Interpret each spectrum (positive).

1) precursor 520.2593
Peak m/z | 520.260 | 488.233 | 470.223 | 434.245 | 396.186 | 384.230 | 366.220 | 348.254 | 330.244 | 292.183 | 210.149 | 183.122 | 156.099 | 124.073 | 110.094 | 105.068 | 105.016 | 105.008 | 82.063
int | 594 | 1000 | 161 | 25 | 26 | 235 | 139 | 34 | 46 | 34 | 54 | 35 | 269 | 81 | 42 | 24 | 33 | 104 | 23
assignment | C26H44Cl2NO5+ (precursor) | C25H40Cl2NO4+ (loss of CH4O) | C25H38Cl2NO3+ (loss of CH6O2) | - | - | C21H35ClNO3+ | C21H33ClNO2+ | - | - | - | C12H20NO2+ | - | - | - | - | - | - | - | -
Call: Best ion formula, uncertain: C26H44Cl2NO5+. (p = 0.67). RT = 498 s

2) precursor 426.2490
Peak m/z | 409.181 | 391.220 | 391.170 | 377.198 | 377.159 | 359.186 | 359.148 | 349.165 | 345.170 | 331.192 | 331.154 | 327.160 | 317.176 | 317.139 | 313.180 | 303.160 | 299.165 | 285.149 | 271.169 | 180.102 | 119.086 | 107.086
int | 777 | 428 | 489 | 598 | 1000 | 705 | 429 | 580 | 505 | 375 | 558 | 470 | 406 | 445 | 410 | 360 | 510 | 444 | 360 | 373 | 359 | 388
assignment | - | - | - | C21H29O6+ (loss of CH7NO) | - | C21H27O5+ (loss of CH9NO2) | - | C19H25O6+ (loss of C3H11NO) | C20H25O5+ (loss of C2H11NO2) | C20H27O4+ (loss of C2H9NO3) | C19H23O5+ (loss of C3H13NO2) | C20H23O4+ (loss of C2H13NO3) | C19H25O4+ | - | C20H25O3+ | - | C19H23O3+ | - | - | C10H14NO2+ | C9H11+ | C8H11+
Call: Ion formula C22H36NO7+; adduct and structure open. (p = 1.00). RT = 531 s

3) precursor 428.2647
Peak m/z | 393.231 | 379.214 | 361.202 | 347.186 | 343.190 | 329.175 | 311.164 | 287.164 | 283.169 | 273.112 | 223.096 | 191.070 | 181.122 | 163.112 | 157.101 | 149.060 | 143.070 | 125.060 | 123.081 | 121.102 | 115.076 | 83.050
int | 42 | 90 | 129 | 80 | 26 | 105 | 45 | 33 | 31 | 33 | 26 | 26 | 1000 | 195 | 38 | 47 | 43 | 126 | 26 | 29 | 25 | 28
assignment | - | C21H31O6+ (loss of CH7NO) | C21H29O5+ (loss of CH9NO2) | C20H27O5+ (loss of C2H11NO2) | - | C20H25O4+ (loss of C2H13NO3) | - | - | - | - | - | - | C11H17O2+ | C11H15O+ | - | C9H9O2+ | C7H11O3+ | C7H9O2+ | - | - | - | -
Call: Likely formula C22H34O7 ([M+NH4]+, ion C22H38NO7+). (p = 0.87). RT = 528 s

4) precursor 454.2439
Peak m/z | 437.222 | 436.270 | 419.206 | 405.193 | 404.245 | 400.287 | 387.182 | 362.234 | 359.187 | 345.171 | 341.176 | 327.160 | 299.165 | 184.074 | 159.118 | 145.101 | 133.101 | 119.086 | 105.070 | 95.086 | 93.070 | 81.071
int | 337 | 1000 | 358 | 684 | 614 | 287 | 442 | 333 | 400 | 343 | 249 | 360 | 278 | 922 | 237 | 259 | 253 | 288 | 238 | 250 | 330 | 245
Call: Small ions: 159.118 C12H15+, 119.086 C9H11+, 105.070 C8H9+, 95.086 C7H11+, 93.070 C7H9+, 81.071 C6H9+. RT = 545 s

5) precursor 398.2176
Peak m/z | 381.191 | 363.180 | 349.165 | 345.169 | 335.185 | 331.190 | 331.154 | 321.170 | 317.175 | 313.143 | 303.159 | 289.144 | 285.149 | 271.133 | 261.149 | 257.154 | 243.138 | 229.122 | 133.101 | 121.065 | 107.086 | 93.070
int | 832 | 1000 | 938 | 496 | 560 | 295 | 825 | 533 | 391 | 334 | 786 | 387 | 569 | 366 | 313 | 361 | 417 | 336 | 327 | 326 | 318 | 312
assignment | C20H29O7+ (loss of NH3) | - | - | - | C19H27O5+ (loss of CH5NO2) | - | - | C18H25O5+ (loss of C2H7NO2) | - | - | C18H23O4+ (loss of C2H9NO3) | C17H21O4+ | - | - | C16H21O3+ | - | - | - | - | C8H9O+ | C8H11+ | C7H9+
Call: Likely formula C20H28O7 ([M+NH4]+, ion C20H32NO7+). (p = 0.96). RT = 497 s

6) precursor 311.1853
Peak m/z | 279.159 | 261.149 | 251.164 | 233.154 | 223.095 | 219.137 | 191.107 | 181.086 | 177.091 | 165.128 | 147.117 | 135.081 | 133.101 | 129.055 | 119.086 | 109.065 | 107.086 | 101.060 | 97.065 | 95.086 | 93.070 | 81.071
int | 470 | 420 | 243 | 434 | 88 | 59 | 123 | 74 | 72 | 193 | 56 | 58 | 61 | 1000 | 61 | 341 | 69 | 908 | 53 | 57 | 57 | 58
assignment | C16H23O4+ (loss of CH4O) | C16H21O3+ (loss of CH6O2) | C15H23O3+ (loss of C2H4O2) | C15H21O2+ (loss of C2H6O3) | - | - | C12H15O2+ | C10H13O3+ | C11H13O2+ | C11H17O+ | C11H15+ | C9H11O+ | - | C6H9O3+ | C9H11+ | C7H9O+ | C8H11+ | C5H9O2+ | C6H9O+ | C7H11+ | C7H9+ | C6H9+
Call: Likely formula C17H26O5 ([M+H]+, ion C17H27O5+). (p = 0.80). RT = 533 s

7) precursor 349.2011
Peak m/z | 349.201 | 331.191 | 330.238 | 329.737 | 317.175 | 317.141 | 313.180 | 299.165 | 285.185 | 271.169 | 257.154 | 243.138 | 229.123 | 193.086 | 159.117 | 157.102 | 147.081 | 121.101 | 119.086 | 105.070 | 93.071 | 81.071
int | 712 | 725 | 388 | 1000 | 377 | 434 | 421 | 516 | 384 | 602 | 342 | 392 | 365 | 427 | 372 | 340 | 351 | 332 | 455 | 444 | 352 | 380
assignment | C20H29O5+ (precursor) | C20H27O4+ (loss of H2O) | - | - | C19H25O4+ (loss of CH4O) | - | C20H25O3+ (loss of 2 H2O) | C19H23O3+ (loss of CH6O2) | C19H25O2+ (loss of CH2O2 + H2O) | C18H23O2+ (loss of C2H6O3) | C17H21O2+ (loss of C3H8O3) | C16H19O2+ | C15H17O2+ | C11H13O3+ | C12H15+ | C12H13+ | C10H11O+ | C9H13+ | C9H11+ | C8H9+ | C7H9+ | C6H9+
Call: Likely formula C20H28O5 ([M+H]+, ion C20H29O5+). (p = 0.85). RT = 527 s

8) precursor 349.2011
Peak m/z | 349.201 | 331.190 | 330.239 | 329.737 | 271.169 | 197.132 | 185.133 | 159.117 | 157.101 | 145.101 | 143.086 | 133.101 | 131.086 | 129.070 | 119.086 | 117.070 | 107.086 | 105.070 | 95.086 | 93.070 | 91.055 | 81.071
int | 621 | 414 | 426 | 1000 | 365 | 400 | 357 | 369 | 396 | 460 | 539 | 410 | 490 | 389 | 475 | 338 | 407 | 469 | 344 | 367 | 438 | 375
assignment | C20H29O5+ (precursor) | - | - | - | - | C15H17+ | C14H17+ | C12H15+ | C12H13+ | - | C11H11+ | - | C10H11+ | C10H9+ | C9H11+ | C9H9+ | C8H11+ | C8H9+ | C7H11+ | C7H9+ | C7H7+ | C6H9+
Call: Likely formula C20H28O5 ([M+H]+, ion C20H29O5+). (p = 0.83). RT = 534 s

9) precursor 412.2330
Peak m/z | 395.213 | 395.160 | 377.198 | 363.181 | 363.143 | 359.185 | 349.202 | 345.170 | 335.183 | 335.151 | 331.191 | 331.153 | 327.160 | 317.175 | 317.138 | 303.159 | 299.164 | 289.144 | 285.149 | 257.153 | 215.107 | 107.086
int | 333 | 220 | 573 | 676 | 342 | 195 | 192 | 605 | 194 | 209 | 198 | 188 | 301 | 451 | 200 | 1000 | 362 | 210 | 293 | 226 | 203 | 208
assignment | - | - | C21H29O6+ (loss of H2O + NH3) | C20H27O6+ (loss of CH7NO) | - | - | C20H29O5+ (loss of CH5NO2) | C20H25O5+ (loss of CH9NO2) | - | C18H23O6+ (loss of C3H11NO) | C20H27O4+ (loss of CH7NO3) | - | C20H23O4+ (loss of CH11NO3) | - | - | - | C19H23O3+ | - | C18H21O3+ | - | C14H15O2+ | C8H11+
Call: Likely formula C21H30O7 ([M+NH4]+, ion C21H34NO7+). (p = 0.98). RT = 508 s

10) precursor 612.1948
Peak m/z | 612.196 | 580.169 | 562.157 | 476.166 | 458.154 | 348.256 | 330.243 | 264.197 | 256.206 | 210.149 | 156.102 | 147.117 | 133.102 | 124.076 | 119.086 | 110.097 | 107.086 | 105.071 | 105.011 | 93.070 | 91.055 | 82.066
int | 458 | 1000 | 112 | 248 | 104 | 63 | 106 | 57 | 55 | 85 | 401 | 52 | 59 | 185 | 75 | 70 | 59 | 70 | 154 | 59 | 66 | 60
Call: Small ions: 156.102 C8H14NO2+, 147.117 C11H15+, 124.076 C7H10NO+, 119.086 C9H11+, 110.097 C7H12N+, 107.086 C8H11+, 105.071 C8H9+, 93.070 C7H9+, 91.055 C7H7+, 82.066 C5H8N+. RT = 525 s

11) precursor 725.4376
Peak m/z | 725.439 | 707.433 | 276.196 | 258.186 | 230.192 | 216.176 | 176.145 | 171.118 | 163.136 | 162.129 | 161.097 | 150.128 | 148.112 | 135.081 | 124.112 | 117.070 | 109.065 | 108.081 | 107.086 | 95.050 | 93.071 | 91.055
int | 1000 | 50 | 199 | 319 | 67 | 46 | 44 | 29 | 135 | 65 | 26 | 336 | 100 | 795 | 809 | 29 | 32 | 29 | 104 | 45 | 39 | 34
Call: Small ions: 162.129 C11H16N+, 150.128 C10H16N+, 135.081 C9H11O+, 124.112 C8H14N+, 107.086 C8H11+. Tentative formulas, best first: C41H61N2O9+ 0.16. RT = 507 s

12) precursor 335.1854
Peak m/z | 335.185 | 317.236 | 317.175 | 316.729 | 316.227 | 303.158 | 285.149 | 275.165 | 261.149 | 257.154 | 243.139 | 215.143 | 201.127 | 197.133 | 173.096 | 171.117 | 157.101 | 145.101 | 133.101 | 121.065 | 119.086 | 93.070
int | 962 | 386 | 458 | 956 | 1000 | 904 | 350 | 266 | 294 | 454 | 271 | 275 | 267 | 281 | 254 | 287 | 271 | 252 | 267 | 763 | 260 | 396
assignment | C19H27O5+ (precursor) | - | C19H25O4+ (loss of H2O) | - | - | - | C18H21O3+ (loss of CH6O2) | C17H23O3+ (loss of C2H4O2) | C16H21O3+ (loss of C3H6O2) | C17H21O2+ (loss of C2H6O3) | C16H19O2+ (loss of C3H8O3) | C15H19O+ | C14H17O+ | C15H17+ | C12H13O+ | C13H15+ | C12H13+ | - | - | C8H9O+ | C9H11+ | C7H9+
Call: Ion formula C19H27O5+; adduct and structure open. (p = 0.99). RT = 507 s

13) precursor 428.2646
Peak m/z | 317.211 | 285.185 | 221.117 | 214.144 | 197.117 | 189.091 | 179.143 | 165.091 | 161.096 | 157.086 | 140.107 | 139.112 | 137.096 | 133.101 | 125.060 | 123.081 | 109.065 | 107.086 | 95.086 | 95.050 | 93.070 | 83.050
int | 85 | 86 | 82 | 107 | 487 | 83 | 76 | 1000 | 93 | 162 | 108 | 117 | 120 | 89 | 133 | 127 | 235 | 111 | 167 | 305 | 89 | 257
assignment | - | - | C13H17O3+ | C11H20NO3+ | C11H17O3+ | C12H13O2+ | C12H19O+ | C10H13O2+ | C11H13O+ | C8H13O3+ | C8H14NO+ | C9H15O+ | C9H13O+ | - | C7H9O2+ | C8H11O+ | C7H9O+ | C8H11+ | C7H11+ | C6H7O+ | C7H9+ | C5H7O+
Call: Likely formula C22H37NO7 ([M+H]+, ion C22H38NO7+). (p = 0.89). RT = 509 s

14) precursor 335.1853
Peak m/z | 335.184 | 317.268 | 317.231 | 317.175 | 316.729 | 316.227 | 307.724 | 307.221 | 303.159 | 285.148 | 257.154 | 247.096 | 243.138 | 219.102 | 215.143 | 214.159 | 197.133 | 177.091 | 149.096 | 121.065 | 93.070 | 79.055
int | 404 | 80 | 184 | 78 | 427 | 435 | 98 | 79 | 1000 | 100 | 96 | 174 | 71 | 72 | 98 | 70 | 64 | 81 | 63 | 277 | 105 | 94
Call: Best ion formula, uncertain: C19H27O5+. RT = 501 s

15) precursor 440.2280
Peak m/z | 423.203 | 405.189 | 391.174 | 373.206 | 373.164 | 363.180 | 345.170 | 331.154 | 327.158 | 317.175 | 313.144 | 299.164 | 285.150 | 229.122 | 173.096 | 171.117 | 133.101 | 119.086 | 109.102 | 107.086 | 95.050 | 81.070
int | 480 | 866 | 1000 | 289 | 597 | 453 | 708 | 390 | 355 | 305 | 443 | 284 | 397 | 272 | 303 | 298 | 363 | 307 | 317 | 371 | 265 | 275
assignment | C22H31O8+ (loss of NH3) | - | - | - | - | C20H27O6+ (loss of C2H7NO2) | C20H25O5+ (loss of C2H9NO3) | C19H23O5+ | - | C19H25O4+ | C19H21O4+ | C19H23O3+ | - | - | - | C13H15+ | - | C9H11+ | C8H13+ | C8H11+ | C6H7O+ | C6H9+
Call: Likely formula C22H30O8 ([M+NH4]+, ion C22H34NO8+). (p = 0.96). RT = 521 s

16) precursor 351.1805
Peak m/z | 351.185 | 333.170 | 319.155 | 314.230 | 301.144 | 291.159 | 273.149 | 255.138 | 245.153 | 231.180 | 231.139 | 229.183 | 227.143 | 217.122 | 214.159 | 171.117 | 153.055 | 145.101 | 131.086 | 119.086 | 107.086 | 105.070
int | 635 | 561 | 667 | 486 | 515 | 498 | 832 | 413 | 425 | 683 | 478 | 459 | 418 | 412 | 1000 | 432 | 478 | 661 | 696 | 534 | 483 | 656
assignment | C19H27O6+ (precursor) | - | C18H23O5+ (loss of CH4O) | - | C18H21O4+ (loss of CH6O2) | - | C17H21O3+ (loss of C2H6O3) | C17H19O2+ (loss of C2H8O4) | - | - | C15H19O2+ | - | - | C14H17O2+ | - | C13H15+ | C8H9O3+ | - | C10H11+ | C9H11+ | C8H11+ | C8H9+
Call: Likely formula C19H26O6 ([M+H]+, ion C19H27O6+). (p = 0.79). RT = 497 s

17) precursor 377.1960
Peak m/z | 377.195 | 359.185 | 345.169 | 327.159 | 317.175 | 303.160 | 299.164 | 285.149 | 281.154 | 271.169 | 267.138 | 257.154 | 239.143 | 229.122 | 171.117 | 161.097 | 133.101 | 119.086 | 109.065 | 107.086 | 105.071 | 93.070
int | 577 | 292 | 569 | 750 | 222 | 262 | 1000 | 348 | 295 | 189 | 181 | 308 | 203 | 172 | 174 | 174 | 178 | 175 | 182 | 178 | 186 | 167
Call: Small ions: 171.117 C13H15+, 119.086 C9H11+, 109.065 C7H9O+, 107.086 C8H11+, 105.071 C8H9+, 93.070 C7H9+. RT = 519 s

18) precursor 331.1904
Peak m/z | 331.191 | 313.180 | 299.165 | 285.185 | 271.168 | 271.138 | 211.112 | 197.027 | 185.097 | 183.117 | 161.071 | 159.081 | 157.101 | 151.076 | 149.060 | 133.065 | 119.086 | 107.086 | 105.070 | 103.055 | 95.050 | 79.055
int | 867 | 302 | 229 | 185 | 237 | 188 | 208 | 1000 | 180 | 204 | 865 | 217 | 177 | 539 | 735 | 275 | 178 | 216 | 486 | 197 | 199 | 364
assignment | C20H27O4+ (precursor) | C20H25O3+ (loss of H2O) | C19H23O3+ (loss of CH4O) | C19H25O2+ (loss of CH2O2) | - | - | C15H15O+ | - | C13H13O+ | C14H15+ | - | C11H11O+ | C12H13+ | C9H11O2+ | C9H9O2+ | C9H9O+ | C9H11+ | C8H11+ | C8H9+ | C8H7+ | C6H7O+ | C6H7+
Call: Ion formula C20H27O4+; adduct and structure open. (p = 1.00). RT = 537 s

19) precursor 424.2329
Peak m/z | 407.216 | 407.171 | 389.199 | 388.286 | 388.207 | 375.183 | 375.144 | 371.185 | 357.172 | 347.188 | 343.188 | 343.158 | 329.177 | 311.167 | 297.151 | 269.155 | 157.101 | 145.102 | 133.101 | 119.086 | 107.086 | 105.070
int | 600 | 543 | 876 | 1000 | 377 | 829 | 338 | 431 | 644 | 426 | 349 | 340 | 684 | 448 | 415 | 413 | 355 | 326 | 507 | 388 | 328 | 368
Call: Likely formula C22H30O7 ([M+NH4]+, ion C22H34NO7+). RT = 498 s

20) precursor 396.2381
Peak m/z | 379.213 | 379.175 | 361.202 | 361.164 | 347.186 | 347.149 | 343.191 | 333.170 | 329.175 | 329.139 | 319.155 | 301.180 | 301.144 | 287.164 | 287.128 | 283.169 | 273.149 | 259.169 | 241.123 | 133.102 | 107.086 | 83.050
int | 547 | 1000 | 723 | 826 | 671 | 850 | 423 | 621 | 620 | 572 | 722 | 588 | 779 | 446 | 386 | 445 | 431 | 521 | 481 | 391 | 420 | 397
assignment | C21H31O6+ (loss of NH3) | - | C21H29O5+ (loss of H2O + NH3) | - | C20H27O5+ (loss of CH7NO) | - | C21H27O4+ (loss of 2 H2O + NH3) | C19H25O5+ (loss of C2H9NO) | C20H25O4+ (loss of CH9NO2) | - | C18H23O5+ (loss of C3H11NO) | C19H25O3+ (loss of C2H9NO3) | C18H21O4+ (loss of C3H13NO2) | C18H23O3+ | - | C19H23O2+ | - | - | - | - | C8H11+ | C5H7O+
Call: Likely formula C21H30O6 ([M+NH4]+, ion C21H34NO6+). (p = 0.95). RT = 496 s

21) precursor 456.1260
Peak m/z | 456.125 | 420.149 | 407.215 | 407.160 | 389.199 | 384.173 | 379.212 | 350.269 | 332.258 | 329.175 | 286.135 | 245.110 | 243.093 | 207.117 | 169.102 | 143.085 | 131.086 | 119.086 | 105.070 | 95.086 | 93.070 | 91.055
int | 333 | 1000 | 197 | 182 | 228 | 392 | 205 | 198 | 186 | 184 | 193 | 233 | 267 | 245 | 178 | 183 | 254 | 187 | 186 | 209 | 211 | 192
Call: Small ions: 169.102 C13H13+, 131.086 C10H11+, 119.086 C9H11+, 105.070 C8H9+, 95.086 C7H11+, 93.070 C7H9+, 91.055 C7H7+. Commonly read as 91.055 (benzyl or tropylium), though other structures fit. RT = 544 s

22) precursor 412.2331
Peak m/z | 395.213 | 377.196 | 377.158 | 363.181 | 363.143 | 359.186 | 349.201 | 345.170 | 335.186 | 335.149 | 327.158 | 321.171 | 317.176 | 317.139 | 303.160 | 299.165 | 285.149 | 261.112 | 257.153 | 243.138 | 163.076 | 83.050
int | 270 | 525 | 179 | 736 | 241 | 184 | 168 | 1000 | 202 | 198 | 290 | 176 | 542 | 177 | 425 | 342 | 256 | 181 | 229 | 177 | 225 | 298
assignment | - | C21H29O6+ (loss of H2O + NH3) | - | C20H27O6+ (loss of CH7NO) | - | C21H27O5+ (loss of 2 H2O + NH3) | - | - | C19H27O5+ (loss of C2H7NO2) | - | - | C18H25O5+ (loss of C3H9NO2) | C19H25O4+ (loss of C2H9NO3) | C18H21O5+ (loss of C3H13NO2) | C18H23O4+ | C19H23O3+ | C18H21O3+ | - | - | - | C10H11O2+ | C5H7O+
Call: Likely formula C21H30O7 ([M+NH4]+, ion C21H34NO7+). (p = 0.97). RT = 494 s

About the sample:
Source given for the study: environmental samples
Mass spectrometer: Q Exactive
Material: seawater dissolved organic matter
Extract: solid-phase extraction, PPL cartridge
Setting: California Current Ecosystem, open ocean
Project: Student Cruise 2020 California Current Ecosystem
Tags: DOM, Ocean, CCE
